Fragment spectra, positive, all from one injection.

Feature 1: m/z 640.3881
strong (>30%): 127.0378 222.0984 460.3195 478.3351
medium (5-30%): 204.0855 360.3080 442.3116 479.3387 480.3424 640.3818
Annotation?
Precursor loses C6H10O5 to 478.3351. Observed at 2.8 min.

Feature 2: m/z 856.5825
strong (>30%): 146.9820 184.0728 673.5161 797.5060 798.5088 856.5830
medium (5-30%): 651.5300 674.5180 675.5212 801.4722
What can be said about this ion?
Tentatively the lipid PC 40:6 (C48H84NO8P, [M+Na]+). Estimated probability 0.53. Observed at 6.5 min.
Peak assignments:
856.5830 precursor
797.5060 C45H75NaO8P+ (C3H9N lost)
146.9820 C2H5NaO4P+

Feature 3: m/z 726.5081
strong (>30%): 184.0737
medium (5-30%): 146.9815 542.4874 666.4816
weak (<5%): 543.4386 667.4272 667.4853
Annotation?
Likely formula C40H72NO8P ([M+H]+, ion C40H73NO8P+). Class: Glycerophospholipids. This scan alone may not settle the call. Estimated probability 0.73. Observed at 6.5 min.
Peak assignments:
666.4816 C38H69NO6P+ (C2H4O2 lost)
543.4386 C35H59O4+
184.0737 C5H15NO4P+

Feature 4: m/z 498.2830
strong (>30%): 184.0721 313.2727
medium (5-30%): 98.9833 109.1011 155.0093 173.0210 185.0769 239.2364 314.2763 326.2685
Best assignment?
Likely the lipid LPS 16:0 (C22H44NO9P, [M+H]+). Estimated probability 0.72. Observed at 3.4 min.
Peak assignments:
326.2685 C19H36NO3+
313.2727 C19H37O3+
239.2364 C16H31O+
184.0721 C5H15NO4P+
173.0210 C3H10O6P+
155.0093 C3H8O5P+
109.1011 C8H13+
98.9833 H4O4P+

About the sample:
Species: Mus musculus
Acquired on: impact
Genotype: ApoE knockout
Material: feces
Project: ApoE-Knockout Mice Hypoxia Antibiotics
Repository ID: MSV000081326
